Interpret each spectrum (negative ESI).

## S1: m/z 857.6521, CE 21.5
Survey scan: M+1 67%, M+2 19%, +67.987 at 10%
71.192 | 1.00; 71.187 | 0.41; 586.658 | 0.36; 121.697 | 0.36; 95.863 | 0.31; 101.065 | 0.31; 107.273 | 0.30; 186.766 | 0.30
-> Tentative composition C52H89O9-. A better scan would help confirm this. Some main peaks are unassigned, so the spectrum may be mixed. Eluted at 1335 s.

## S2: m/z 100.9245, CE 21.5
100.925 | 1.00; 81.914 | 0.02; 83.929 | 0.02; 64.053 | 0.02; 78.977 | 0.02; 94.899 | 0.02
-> Likely inorganic or metal-containing ion. (p = 0.65) The spectrum may be mixed. Eluted at 1334 s.

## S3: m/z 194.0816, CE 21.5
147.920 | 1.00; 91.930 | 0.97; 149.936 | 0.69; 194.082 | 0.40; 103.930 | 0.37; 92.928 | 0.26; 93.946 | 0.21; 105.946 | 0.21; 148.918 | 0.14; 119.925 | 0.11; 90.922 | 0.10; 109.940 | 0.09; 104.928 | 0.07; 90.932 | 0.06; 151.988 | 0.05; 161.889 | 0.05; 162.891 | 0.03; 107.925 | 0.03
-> Likely inorganic or metal-containing ion. (p = 0.80) The spectrum may be mixed. Eluted at 1336 s.

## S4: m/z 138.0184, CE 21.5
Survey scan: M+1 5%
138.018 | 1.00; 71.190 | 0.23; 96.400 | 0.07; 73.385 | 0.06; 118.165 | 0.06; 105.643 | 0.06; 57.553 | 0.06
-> Likely inorganic or metal-containing ion. A better scan would help confirm this. (p = 0.78). Eluted at 1345 s.

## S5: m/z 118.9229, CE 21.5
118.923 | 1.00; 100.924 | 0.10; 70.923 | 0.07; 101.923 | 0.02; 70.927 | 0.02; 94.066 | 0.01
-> Likely inorganic or metal-containing ion. (p = 0.80) The spectrum may be mixed. Eluted at 1335 s.

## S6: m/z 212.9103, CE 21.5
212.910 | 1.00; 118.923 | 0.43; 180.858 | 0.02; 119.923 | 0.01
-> Likely inorganic or metal-containing ion. (p = 0.80). Eluted at 1334 s.

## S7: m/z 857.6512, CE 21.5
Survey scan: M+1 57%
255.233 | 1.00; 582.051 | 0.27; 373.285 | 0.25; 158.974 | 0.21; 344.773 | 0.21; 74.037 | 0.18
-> Tentative composition C52H89O9-. (p = 0.59). Eluted at 1345 s.
Structure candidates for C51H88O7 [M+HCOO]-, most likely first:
- 16:0-Glc-Stigmasterol, CCCCCCCCCCCCCCCC(=O)OCC1OC(OC2CCC3(C)C(=CCC4C3CCC3(C)C(C(C)C=CC(CC)C(C)C)CCC43)C2)C(O)C(O)C1O 0.12
- something else 0.88
Assigned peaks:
- m/z 255.233 C16H31O2-

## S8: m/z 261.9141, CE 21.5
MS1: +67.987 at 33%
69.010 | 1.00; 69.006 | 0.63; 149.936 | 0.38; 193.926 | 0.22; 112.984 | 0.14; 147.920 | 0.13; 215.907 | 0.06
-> Likely inorganic or metal-containing ion. A better scan would help confirm this. (p = 0.78). Eluted at 1336 s.

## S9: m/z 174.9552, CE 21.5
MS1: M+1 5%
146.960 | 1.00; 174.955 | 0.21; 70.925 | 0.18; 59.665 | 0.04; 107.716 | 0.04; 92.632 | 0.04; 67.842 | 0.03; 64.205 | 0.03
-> Tentative composition C4ClN2O4-. (p = 0.59). Eluted at 1350 s.
Structure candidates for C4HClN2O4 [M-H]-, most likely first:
- 1-chloro-1,3-diazinane-2,4,5,6-tetrone, O=C1NC(=O)N(Cl)C(=O)C1=O 0.18
- O=C1NC(=O)C(=O)N(Cl)C1=O (in silico) 0.09
- something else 0.73
Assigned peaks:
- m/z 174.955 C4ClN2O4- precursor
- m/z 146.960 C3ClN2O3-

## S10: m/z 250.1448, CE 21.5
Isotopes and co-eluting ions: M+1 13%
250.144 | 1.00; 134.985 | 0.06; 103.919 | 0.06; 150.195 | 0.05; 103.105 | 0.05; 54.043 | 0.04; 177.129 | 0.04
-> Likely inorganic or metal-containing ion. A better scan would help confirm this. (p = 0.78). Eluted at 1349 s.

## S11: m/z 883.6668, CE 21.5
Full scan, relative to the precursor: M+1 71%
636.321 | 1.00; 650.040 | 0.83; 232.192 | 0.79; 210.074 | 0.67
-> Tentative composition C54H91O9-. A better scan would help confirm this. Some main peaks are unassigned, so the spectrum may be mixed. Eluted at 1341 s.

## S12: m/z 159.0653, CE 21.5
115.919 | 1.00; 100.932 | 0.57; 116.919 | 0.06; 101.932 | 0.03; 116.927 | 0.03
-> Likely inorganic or metal-containing ion. (p = 0.80) The spectrum may be mixed. Eluted at 1331 s.

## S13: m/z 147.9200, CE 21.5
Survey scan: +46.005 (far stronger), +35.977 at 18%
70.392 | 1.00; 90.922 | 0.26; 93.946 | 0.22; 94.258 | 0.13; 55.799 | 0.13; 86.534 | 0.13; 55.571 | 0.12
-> Likely inorganic or metal-containing ion. A better scan would help confirm this. (p = 0.78). Eluted at 1338 s.

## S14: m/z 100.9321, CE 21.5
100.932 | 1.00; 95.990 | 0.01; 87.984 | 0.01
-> Likely inorganic or metal-containing ion. A better scan would help confirm this. (p = 0.78). Eluted at 1335 s.

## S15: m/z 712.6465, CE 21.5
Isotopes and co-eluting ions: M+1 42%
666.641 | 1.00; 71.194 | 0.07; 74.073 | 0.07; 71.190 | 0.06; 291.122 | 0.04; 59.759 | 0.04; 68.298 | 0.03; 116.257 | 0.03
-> Ion formula C43H86NO6-; adduct and structure open. Class: Sphingolipids. (p = 1.00). Eluted at 1351 s.
Assigned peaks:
- m/z 666.641 C42H84NO4-

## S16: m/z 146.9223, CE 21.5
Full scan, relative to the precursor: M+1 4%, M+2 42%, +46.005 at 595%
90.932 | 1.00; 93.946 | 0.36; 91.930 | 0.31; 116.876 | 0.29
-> Likely inorganic or metal-containing ion. (p = 0.80). Eluted at 1341 s.

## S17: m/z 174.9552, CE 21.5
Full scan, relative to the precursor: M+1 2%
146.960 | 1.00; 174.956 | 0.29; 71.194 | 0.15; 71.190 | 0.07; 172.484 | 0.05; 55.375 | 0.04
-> Likely inorganic or metal-containing ion. A better scan would help confirm this. (p = 0.78). Eluted at 1339 s.

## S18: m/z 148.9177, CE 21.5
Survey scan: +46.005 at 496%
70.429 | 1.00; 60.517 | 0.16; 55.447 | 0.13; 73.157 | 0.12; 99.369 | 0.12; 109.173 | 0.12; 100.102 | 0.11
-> Likely inorganic or metal-containing ion. A better scan would help confirm this. (p = 0.78). Eluted at 1333 s.

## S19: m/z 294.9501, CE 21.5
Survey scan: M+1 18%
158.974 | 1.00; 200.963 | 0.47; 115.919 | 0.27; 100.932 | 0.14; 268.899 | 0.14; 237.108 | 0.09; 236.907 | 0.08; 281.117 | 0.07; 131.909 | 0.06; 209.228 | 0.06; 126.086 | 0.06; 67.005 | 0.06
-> Likely inorganic or metal-containing ion. (p = 0.80). Eluted at 1332 s.

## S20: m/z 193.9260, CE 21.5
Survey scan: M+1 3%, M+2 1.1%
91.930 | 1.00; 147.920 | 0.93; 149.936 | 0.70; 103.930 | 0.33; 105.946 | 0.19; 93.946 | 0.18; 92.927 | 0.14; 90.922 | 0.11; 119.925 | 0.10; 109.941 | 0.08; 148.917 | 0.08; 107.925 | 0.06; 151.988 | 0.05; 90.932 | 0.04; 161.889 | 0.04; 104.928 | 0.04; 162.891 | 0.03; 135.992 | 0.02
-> Likely inorganic or metal-containing ion. (p = 0.80). Eluted at 1336 s.

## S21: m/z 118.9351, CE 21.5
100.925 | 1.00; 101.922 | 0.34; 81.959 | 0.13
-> Likely inorganic or metal-containing ion. A better scan would help confirm this. (p = 0.78) The spectrum may be mixed. Eluted at 1334 s.

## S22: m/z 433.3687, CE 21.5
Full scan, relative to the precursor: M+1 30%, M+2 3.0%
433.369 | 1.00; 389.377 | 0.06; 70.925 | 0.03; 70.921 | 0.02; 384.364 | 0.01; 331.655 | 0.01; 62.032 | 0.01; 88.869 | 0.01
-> Likely formula C28H50O3 ([M-H]-, ion C28H49O3-). Eluted at 1336 s.

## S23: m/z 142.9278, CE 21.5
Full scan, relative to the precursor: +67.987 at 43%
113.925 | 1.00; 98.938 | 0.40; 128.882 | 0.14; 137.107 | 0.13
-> Likely inorganic or metal-containing ion. (p = 0.65). Eluted at 1336 s.

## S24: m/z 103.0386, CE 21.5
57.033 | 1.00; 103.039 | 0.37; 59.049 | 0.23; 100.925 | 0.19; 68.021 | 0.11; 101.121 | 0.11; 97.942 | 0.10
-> Neutral losses: CO2 to 59.049, CH2O2 to 57.033. Eluted at 1333 s.

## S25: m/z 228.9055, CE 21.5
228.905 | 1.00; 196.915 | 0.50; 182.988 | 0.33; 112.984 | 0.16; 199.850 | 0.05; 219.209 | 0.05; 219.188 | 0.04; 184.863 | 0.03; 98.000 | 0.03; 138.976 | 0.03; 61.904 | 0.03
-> Likely inorganic or metal-containing ion. (p = 0.80). Eluted at 1332 s.

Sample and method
Source: Solanum lycopersicum
Acquired on: Thermo Q Exactive Plus Orbitrap
Strain: Moneymaker
Treatment: hypoxia (48 h waterlogging)
Extract: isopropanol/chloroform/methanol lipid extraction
Method: C30 reversed phase, negative mode
Material: roots
Project: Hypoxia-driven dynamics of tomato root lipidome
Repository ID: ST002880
